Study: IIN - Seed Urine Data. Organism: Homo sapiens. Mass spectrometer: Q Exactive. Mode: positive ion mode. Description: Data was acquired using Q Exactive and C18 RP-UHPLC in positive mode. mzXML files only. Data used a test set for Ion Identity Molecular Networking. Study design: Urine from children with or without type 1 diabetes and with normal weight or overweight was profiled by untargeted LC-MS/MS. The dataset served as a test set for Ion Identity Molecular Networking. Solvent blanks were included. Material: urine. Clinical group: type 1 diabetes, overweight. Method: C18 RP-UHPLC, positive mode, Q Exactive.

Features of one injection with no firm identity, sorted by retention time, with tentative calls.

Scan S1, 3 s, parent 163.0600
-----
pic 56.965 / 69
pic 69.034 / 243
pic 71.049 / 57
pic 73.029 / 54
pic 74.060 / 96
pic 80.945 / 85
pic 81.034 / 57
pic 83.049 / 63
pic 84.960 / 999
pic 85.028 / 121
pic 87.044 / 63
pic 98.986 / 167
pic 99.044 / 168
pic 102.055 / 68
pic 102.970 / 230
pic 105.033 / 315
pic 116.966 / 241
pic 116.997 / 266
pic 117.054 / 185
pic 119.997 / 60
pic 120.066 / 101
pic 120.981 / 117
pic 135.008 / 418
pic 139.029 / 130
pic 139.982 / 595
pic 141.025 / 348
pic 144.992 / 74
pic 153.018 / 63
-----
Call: The ion is C6H11O5+. Some main peaks are unassigned, so the spectrum may be mixed.

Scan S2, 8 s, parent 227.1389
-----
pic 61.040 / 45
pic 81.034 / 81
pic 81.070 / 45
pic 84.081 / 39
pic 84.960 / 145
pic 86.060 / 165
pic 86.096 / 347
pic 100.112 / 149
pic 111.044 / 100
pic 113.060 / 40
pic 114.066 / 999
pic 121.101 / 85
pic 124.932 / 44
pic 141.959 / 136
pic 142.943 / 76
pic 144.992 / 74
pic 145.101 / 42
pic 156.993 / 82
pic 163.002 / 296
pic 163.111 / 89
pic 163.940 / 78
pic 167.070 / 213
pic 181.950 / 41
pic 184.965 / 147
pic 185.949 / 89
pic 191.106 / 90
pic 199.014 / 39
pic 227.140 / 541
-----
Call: Ion formula probably C11H19N2O3+. This spectrum alone may not be enough to confirm it.

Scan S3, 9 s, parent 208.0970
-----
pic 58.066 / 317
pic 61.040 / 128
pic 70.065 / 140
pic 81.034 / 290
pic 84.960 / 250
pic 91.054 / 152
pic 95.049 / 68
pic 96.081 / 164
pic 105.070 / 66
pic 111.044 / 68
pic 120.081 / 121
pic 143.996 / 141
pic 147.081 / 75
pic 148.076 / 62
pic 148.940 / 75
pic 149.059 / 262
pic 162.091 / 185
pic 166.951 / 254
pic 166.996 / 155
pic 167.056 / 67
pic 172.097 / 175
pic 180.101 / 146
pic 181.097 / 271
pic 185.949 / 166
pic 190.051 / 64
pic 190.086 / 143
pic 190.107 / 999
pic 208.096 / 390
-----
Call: Ion formula probably C11H14NO3+. This spectrum alone may not be enough to confirm it.

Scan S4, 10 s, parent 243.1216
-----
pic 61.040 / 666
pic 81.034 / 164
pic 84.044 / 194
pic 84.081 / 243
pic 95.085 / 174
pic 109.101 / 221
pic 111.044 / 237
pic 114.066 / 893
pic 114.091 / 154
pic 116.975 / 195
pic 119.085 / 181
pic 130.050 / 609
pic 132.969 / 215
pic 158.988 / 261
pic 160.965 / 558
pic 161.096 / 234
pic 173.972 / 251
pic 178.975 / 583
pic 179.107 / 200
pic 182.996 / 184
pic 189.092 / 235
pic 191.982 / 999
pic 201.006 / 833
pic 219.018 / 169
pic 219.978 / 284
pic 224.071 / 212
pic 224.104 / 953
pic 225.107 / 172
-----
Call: Mass differences fit CH2O2 + H2O to 179.107. Low-mass fragments fit 119.085 C9H11+, 114.066 C4H8N3O+, 111.044 C6H7O2+, 109.101 C8H13+, 95.085 C7H11+, 84.081 C5H10N+, 84.044 C4H6NO+, 81.034 C5H5O+. Often a marker: 84.081 (lysine or pipecolate immonium), 84.044 (glutamate or glutamine fragment); isomers are possible.

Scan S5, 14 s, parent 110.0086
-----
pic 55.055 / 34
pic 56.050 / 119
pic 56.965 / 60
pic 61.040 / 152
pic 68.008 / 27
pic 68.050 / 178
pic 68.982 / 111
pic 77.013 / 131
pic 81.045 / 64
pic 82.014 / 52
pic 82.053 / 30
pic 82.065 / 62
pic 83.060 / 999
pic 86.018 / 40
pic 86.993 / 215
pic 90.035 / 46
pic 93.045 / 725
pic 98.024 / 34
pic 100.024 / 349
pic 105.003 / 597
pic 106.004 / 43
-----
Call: Likely magnesium adduct ion: MgC3H4NO2+.

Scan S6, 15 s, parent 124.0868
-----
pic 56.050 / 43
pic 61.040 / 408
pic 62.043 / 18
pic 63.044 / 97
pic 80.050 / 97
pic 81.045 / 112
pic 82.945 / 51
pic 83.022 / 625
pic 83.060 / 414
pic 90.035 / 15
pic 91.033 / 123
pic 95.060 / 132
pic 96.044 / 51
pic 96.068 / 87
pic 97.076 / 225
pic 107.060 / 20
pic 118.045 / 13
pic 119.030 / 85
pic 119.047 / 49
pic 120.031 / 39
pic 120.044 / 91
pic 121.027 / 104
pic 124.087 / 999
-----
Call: The ion is C6H10N3+. May be an in-source fragment.

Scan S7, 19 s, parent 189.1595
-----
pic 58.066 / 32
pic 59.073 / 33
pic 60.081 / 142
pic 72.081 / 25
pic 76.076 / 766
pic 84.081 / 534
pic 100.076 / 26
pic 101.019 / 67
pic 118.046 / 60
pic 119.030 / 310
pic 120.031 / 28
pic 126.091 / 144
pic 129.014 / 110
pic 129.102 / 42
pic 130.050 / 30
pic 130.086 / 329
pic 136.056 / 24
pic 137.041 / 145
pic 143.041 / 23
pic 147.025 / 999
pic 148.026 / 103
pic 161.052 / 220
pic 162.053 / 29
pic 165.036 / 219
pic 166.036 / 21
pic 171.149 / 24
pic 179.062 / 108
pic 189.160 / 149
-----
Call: The ion is C9H21N2O2+. This scan alone may not settle the call. Some main peaks are unassigned, so the spectrum may be mixed.

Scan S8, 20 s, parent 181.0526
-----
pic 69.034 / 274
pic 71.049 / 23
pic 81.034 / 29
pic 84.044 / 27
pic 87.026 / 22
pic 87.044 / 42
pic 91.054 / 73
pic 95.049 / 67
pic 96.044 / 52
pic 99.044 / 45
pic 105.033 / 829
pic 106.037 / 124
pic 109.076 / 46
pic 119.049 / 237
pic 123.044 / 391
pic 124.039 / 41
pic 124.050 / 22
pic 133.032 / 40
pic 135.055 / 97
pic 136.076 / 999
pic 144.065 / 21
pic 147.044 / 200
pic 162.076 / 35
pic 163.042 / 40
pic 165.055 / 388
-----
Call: Ion formula probably C6H13O4S+. This spectrum alone may not be enough to confirm it. Some main peaks are unassigned, so the spectrum may be mixed.

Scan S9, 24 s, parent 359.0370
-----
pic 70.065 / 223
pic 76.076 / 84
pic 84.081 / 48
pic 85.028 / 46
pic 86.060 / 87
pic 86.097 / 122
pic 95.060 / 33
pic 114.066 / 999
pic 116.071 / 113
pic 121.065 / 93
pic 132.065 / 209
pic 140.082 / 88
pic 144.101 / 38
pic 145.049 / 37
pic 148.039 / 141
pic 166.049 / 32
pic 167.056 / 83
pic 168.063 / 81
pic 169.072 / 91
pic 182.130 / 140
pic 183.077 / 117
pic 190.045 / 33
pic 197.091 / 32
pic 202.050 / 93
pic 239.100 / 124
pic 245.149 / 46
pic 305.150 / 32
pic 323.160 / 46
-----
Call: Low-mass fragments fit 140.082 C6H10N3O+, 132.065 C5H10NO3+, 121.065 C8H9O+, 116.071 C5H10NO2+, 114.066 C4H8N3O+, 86.097 C5H12N+, 86.060 C4H8NO+, 76.076 C3H10NO+, 70.065 C4H8N+. Often a marker: 70.065 (proline immonium); isomers are possible.

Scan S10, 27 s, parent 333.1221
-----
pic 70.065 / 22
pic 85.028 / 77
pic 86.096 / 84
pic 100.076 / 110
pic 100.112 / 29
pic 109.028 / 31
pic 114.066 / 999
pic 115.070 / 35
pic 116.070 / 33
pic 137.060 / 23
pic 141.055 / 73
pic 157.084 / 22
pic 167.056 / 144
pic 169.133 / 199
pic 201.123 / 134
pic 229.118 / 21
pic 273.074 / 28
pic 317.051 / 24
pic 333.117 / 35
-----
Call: Low-mass fragments fit 141.055 C7H9O3+, 114.066 C4H8N3O+, 100.076 C5H10NO+, 86.096 C5H12N+, 85.028 C4H5O2+. Formula candidates: C12H21N4O5S+ (90% of fragment height).

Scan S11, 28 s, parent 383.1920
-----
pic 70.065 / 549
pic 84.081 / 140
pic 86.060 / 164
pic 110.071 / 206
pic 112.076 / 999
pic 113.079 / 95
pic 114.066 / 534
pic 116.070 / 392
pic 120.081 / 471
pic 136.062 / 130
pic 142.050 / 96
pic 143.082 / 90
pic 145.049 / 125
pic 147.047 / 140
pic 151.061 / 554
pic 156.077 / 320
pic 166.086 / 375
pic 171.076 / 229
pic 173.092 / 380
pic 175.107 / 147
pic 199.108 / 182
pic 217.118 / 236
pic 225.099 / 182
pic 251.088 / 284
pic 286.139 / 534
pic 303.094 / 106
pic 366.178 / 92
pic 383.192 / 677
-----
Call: Low-mass fragments fit 173.092 C7H13N2O3+, 171.076 C7H11N2O3+, 156.077 C6H10N3O2+, 151.061 C6H7N4O+, 143.082 C6H11N2O2+, 142.050 C6H8NO3+, 136.062 C5H6N5+, 120.081 C8H10N+, 116.070 C5H10NO2+, 114.066 C4H8N3O+, 112.076 C6H10NO+, 110.071 C5H8N3+, 86.060 C4H8NO+, 84.081 C5H10N+, 70.065 C4H8N+. Often a marker: 120.081 (phenylalanine immonium), 110.071 (histidine immonium), 70.065 (proline immonium); isomers are possible. Formula candidates: C17H27N4O6+ (92% of fragment height).

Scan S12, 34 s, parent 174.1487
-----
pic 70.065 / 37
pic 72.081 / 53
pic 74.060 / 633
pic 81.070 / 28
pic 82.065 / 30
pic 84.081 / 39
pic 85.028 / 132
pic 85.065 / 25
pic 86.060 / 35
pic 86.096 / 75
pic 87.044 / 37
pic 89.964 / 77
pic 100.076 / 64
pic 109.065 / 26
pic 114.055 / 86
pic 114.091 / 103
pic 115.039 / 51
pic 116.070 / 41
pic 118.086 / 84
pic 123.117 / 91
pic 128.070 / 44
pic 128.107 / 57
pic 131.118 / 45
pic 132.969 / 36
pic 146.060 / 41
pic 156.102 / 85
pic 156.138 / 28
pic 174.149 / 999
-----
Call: [M+H]+ of C9H19NO2; best candidate, uncertain: CC1(C)CC(O)CC(C)(C)N1O.
Structure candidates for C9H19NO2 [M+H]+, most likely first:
- CC1(C)CC(O)CC(C)(C)N1O, p=0.53
- something else, p=0.47
Peak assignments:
- 70.065 C4H8N+
- 72.081 C4H10N+
- 74.060 C3H8NO+
- 81.070 C6H9+ (C3H11NO2 lost)
- 82.065 C5H8N+ (C4H12O2 lost)
- 84.081 C5H10N+ (C4H10O2 lost)
- 85.028 C4H5O2+ (C5H15N lost)
- 86.060 C4H8NO+ (C5H12O lost)
- 86.096 C5H12N+ (C4H8O2 lost)
- 87.044 C4H7O2+ (C5H13N lost)
- 100.076 C5H10NO+ (C4H10O lost)
- 114.091 C6H12NO+ (C3H8O lost)
- 116.070 C5H10NO2+ (C4H10 lost)
- 118.086 C5H12NO2+ (C4H8 lost)
- 128.107 C7H14NO+ (C2H6O lost)
- 156.138 C9H18NO+ (H2O lost)
- 174.149 C9H20NO2+ precursor

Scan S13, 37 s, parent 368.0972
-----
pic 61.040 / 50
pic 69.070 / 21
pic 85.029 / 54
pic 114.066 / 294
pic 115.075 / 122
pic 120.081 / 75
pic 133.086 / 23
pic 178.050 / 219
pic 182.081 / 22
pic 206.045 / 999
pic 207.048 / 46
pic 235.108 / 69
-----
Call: Likely formula C16H17NO9 ([M+H]+, ion C16H18NO9+).
Peak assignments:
- 85.029 C4H5O2+
- 115.075 C6H11O2+
- 120.081 C8H10N+
- 178.050 C9H8NO3+
- 206.045 C10H8NO4+

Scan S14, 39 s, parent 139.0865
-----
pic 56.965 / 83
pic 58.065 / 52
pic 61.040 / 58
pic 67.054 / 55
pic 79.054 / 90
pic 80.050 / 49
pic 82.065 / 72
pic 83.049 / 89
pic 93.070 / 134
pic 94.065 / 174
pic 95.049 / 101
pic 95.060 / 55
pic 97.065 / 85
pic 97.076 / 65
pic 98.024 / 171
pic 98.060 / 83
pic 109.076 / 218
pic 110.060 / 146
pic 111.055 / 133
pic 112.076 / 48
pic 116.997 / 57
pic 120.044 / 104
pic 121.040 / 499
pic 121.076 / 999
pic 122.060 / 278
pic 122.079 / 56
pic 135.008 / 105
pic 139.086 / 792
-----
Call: Likely formula C7H10N2O ([M+H]+, ion C7H11N2O+).
Peak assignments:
- 58.065 C3H8N+ (C4H3NO lost)
- 67.054 C5H7+ (C2H4N2O lost)
- 79.054 C6H7+ (CH4N2O lost)
- 80.050 C5H6N+ (C2H5NO lost)
- 82.065 C5H8N+ (C2H3NO lost)
- 83.049 C5H7O+ (C2H4N2 lost)
- 94.065 C6H8N+ (CH3NO lost)
- 95.049 C6H7O+ (CH4N2 lost)
- 95.060 C5H7N2+ (C2H4O lost)
- 97.065 C6H9O+ (CH2N2 lost)
- 97.076 C5H9N2+ (C2H2O lost)
- 98.060 C5H8NO+ (C2H3N lost)
- 109.076 C6H9N2+ (CH2O lost)
- 110.060 C6H8NO+ (CH3N lost)
- 111.055 C5H7N2O+ (C2H4 lost)
- 112.076 C6H10NO+ (HCN lost)
- 121.076 C7H9N2+ (H2O lost)
- 122.060 C7H8NO+ (NH3 lost)
- 139.086 C7H11N2O+ precursor

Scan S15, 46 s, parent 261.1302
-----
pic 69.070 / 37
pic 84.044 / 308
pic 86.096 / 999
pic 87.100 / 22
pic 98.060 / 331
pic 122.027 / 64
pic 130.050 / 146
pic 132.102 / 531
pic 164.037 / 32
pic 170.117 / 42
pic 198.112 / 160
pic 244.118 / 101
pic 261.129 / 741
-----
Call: Low-mass fragments fit 132.102 C6H14NO2+, 98.060 C5H8NO+, 86.096 C5H12N+, 84.044 C4H6NO+. Often a marker: 86.096 (leucine or isoleucine immonium), 84.044 (glutamate or glutamine fragment); isomers are possible.

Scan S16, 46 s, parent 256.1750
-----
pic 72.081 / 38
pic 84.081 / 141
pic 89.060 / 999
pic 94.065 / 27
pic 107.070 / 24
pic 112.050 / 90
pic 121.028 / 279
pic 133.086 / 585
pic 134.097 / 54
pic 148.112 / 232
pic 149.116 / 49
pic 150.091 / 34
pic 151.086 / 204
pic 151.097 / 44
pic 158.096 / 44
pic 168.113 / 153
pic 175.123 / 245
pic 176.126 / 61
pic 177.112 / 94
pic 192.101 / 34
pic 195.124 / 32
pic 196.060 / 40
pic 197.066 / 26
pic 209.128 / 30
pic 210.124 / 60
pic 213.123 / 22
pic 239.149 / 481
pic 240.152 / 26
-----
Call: [M+NH4]+ of C10H22O6; best candidate, uncertain: pentaethylene glycol, OCCOCCOCCOCCOCCO. Likely class: Organooxygen compounds.
Structure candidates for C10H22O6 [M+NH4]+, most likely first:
- pentaethylene glycol, OCCOCCOCCOCCOCCO, p=0.56
- something else, p=0.44
Peak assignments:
- 89.060 C4H9O2+
- 133.086 C6H13O3+
- 151.097 C6H15O4+
- 177.112 C8H17O4+ (C2H9NO2 lost)
- 239.149 C10H23O6+ (NH3 lost)

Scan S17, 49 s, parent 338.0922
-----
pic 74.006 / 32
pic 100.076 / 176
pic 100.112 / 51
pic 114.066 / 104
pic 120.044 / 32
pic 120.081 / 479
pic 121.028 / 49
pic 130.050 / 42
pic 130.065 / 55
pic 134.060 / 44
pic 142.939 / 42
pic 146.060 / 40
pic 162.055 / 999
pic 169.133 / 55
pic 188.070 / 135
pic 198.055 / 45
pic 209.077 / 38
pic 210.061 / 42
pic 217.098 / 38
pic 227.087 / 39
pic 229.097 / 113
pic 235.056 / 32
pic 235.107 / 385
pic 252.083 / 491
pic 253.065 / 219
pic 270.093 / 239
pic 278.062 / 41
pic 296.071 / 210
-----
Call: Low-mass fragments fit 130.065 C9H8N+, 120.081 C8H10N+, 114.066 C4H8N3O+, 100.112 C6H14N+, 100.076 C5H10NO+. Often a marker: 120.081 (phenylalanine immonium); isomers are possible.

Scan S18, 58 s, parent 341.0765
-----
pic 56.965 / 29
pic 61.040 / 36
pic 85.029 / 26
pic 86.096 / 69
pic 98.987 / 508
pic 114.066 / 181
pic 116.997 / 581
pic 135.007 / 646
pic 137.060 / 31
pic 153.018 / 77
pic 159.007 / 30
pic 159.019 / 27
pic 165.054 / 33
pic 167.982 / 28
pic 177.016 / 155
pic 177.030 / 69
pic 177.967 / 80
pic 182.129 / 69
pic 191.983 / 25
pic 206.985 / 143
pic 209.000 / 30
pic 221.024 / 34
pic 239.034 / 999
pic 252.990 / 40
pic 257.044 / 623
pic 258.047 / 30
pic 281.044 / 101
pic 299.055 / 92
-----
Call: Low-mass fragments fit 114.066 C4H8N3O+, 86.096 C5H12N+.

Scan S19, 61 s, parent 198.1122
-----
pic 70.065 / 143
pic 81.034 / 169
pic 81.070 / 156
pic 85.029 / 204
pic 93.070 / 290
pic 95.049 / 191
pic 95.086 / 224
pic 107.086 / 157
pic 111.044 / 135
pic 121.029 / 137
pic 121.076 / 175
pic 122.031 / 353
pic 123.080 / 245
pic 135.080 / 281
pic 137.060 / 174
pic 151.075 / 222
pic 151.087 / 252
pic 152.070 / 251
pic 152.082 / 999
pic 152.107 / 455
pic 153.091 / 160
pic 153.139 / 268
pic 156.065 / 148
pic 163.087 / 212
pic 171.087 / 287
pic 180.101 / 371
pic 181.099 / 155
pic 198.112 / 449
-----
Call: The ion is C10H16NO3+.
Peak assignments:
- 70.065 C4H8N+
- 81.034 C5H5O+
- 81.070 C6H9+
- 85.029 C4H5O2+
- 93.070 C7H9+
- 95.049 C6H7O+
- 95.086 C7H11+
- 107.086 C8H11+ (C2H5NO3 lost)
- 111.044 C6H7O2+ (C4H9NO lost)
- 121.029 C7H5O2+ (C3H11NO lost)
- 123.080 C8H11O+ (C2H5NO2 lost)
- 135.080 C9H11O+ (CH5NO2 lost)
- 137.060 C8H9O2+ (C2H7NO lost)
- 151.075 C9H11O2+ (CH5NO lost)
- 152.070 C8H10NO2+ (C2H6O lost)
- 152.107 C9H14NO+ (CH2O2 lost)
- 153.091 C9H13O2+ (CH3NO lost)
- 156.065 C7H10NO3+ (C3H6 lost)
- 180.101 C10H14NO2+ (H2O lost)
- 198.112 C10H16NO3+ precursor
